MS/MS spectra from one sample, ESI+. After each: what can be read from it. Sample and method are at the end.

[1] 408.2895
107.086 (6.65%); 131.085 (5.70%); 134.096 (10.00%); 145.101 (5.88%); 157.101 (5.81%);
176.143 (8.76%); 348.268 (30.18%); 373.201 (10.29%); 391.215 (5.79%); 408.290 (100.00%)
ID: Mass differences fit C2H4O2 to 348.268. Fragments: 176.143 C12H18N+, 134.096 C9H12N+, 131.085 C10H11+, 107.086 C8H11+. Ion C27H38NO2+, likely [M+H]+ of C27H37NO2; structure open. (p = 0.73). Retention 538 s.

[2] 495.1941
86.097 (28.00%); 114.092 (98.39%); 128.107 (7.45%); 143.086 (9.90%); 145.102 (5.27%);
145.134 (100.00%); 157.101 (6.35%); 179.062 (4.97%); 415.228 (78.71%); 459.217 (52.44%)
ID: Low-mass fragments fit 145.134 C7H17N2O+, 143.086 C11H11+, 128.107 C7H14NO+, 114.092 C6H12NO+, 86.097 C5H12N+. Commonly read as 86.097 (leucine or isoleucine immonium), though other structures fit. No formula scored well. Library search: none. Retention 549 s.

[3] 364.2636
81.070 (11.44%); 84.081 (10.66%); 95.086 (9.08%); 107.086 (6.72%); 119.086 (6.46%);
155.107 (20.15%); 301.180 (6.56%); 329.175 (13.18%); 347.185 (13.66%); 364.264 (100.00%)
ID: Low-mass fragments fit 155.107 C9H15O2+, 107.086 C8H11+, 95.086 C7H11+, 84.081 C5H10N+, 81.070 C6H9+. Commonly read as 84.081 (lysine or pipecolate immonium), though other structures fit. No formula scored well. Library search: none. Retention 539 s.

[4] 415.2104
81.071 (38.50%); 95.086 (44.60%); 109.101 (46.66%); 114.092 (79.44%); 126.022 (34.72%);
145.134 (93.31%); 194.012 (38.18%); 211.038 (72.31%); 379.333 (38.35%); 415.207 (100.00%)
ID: Low-mass fragments fit 145.134 C7H17N2O+, 114.092 C6H12NO+, 109.101 C8H13+, 95.086 C7H11+, 81.071 C6H9+. No formula scored well. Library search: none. Retention 542 s.

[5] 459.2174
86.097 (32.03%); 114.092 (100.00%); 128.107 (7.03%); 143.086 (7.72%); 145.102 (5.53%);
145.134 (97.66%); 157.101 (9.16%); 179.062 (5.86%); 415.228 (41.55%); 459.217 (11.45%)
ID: Fragment formulas: 145.134 C7H17N2O+, 114.092 C6H12NO+. Ion formula probably C23H37Cl2N2O3+. (p = 0.65). Retention 549 s.

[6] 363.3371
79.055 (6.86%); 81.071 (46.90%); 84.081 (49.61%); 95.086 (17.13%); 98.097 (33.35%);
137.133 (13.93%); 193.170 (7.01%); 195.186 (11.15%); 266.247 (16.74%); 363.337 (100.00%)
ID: Assigned ions: 98.097 C6H12N+, 95.086 C7H11+, 84.081 C5H10N+, 81.071 C6H9+. Ion formula probably C23H43N2O+. (p = 0.59). Retention 539 s.

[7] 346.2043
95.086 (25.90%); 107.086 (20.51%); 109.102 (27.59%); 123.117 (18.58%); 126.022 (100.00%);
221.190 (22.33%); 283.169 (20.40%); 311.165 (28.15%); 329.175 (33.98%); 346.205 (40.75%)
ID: Assigned ions: 221.190 C15H25O+, 126.022 C2H8NO3S+, 123.117 C9H15+, 109.102 C8H13+, 107.086 C8H11+, 95.086 C7H11+. Ion C17H32NO4S+, likely [M+H]+ of C17H31NO4S; structure open. (p = 0.72). Retention 548 s.
Chance of each structure for C17H31NO4S [M+H]+: CC(C)=CCCC(C)=CCCC(C)CC(=O)NCCS(=O)(=O)O (in silico), p=0.13; other, p=0.87

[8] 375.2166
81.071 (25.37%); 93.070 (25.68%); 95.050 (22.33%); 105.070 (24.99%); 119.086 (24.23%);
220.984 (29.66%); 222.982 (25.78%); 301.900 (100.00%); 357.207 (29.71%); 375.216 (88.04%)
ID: Mass differences fit H2O to 357.207. Ion formula C22H31O5+; adduct and structure open. This scan alone may not settle the call. (p = 0.98). Retention 537 s.

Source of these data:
Source given for the study: environmental samples
Mass spectrometer: Q Exactive
Preparation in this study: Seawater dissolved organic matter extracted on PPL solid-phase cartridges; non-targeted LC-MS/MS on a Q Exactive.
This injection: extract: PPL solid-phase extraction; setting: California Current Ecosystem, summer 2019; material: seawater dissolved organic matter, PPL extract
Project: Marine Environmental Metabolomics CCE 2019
